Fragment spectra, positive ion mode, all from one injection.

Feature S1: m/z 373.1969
70.0665; 97
116.0703; 210 C5H10NO2+
136.0762; 223 C8H10NO+
164.1078; 106 C10H14NO+
212.1282; 249 C11H18NO3+
213.1239; 250 C10H17N2O3+
230.1381; 1000 C11H20NO4+
231.1405; 77
307.1647; 167 C16H23N2O4+ (CH6O3 lost)
355.1824; 108
Call: C17H29N2O7+; most likely C17H28N2O7 as [M+H]+. No structure assigned. Class: Carboxylic acids and derivatives. Observed at 1.9 min.

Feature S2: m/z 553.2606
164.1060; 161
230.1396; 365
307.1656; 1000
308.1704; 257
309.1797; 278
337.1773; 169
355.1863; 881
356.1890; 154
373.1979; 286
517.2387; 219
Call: Mass differences fit C6H12O6 to 373.1979. Formula: undetermined. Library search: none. Observed at 2.0 min.

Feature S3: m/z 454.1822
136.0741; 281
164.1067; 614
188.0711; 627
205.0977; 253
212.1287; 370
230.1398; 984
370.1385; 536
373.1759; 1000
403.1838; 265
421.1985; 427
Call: By mass alone: 164.1067 C10H14NO+. Formula: undetermined. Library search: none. Observed at 2.0 min.

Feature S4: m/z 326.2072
70.0665; 352
86.0961; 232 C5H12N+
116.0706; 327 C5H10NO2+
175.1209; 93
183.1488; 104 C10H19N2O+
213.1232; 1000 C10H17N2O3+
214.1227; 128 C14H16NO+
221.1285; 79 C12H17N2O2+
229.1560; 139
283.1315; 97
Call: [M+H]+ of C16H27N3O4; a weak lead is Ile-Pro-Pro, CCC(C)C(N)C(=O)N1CCCC1C(=O)N1CCCC1C(=O)O or something close to it. Class: Polypeptides. Observed at 2.0 min.
Ranked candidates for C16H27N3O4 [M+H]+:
  Ile-Pro-Pro, CCC(C)C(N)C(=O)N1CCCC1C(=O)N1CCCC1C(=O)O (0.18)
  Leu-Pro-Pro, CC(C)CC(N)C(=O)N1CCCC1C(=O)N1CCCC1C(=O)O (0.18)
  something else (0.64)

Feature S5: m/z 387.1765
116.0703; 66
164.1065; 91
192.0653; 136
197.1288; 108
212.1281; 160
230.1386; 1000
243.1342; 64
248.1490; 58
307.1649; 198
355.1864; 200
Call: By mass alone: 116.0703 C5H10NO2+. Tentative formulas, best first: C17H27N2O8+ 0.19. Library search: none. Observed at 1.9 min.

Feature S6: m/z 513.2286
221.1283; 144 C12H17N2O2+
267.1339; 1000 C13H19N2O4+
268.1369; 197
297.1458; 122
315.1521; 272
357.1711; 83
429.1841; 111
459.1969; 666 C20H31N2O10+ (3 H2O lost)
460.1984; 189
477.2083; 289 C20H33N2O11+ (2 H2O lost)
Call: C20H37N2O13+; most likely C20H36N2O13 as [M+H]+. No structure assigned. Observed at 1.9 min.

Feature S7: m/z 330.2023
70.0664; 314
86.0973; 113 C5H12N+
130.0493; 100 C5H8NO3+
143.0729; 91
157.0604; 80 C6H9N2O3+
158.0967; 1000 C11H12N+
159.0968; 76
168.0802; 194 C12H10N+
185.1072; 209 C12H13N2+
217.1180; 783 C9H17N2O4+
Call: [M+H]+ of C15H27N3O5; a weak lead is Ile-Pro-Thr, CCC(C)C(N)C(=O)N1CCCC1C(=O)NC(C(=O)O)C(C)O or something close to it. Observed at 1.9 min.

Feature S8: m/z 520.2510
164.1066; 156 C10H14NO+
194.1174; 129 C11H16NO2+
212.1286; 217 C11H18NO3+
230.1382; 1000 C11H20NO4+
231.1409; 106
245.1126; 269 C10H17N2O5+
248.1487; 182 C11H22NO5+
436.2078; 361 C21H30N3O7+ (CH8O4 lost)
438.2244; 106 C21H32N3O7+ (CH6O4 lost)
484.2302; 269 C22H34N3O9+ (2 H2O lost)
Call: C22H38N3O11+; most likely C22H37N3O11 as [M+H]+. No structure assigned. Class: Carboxylic acids and derivatives. Observed at 2.0 min.

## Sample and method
Source given for the study: food metagenome
Instrument: maXis
Preparation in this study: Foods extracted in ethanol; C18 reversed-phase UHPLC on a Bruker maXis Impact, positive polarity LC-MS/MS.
Sample: material: food; dose: 10x dilution; extract: ethanol; method: C18 RP-UHPLC, positive mode, maXis Impact
Study: FOOD Project - Plate 1
Accession: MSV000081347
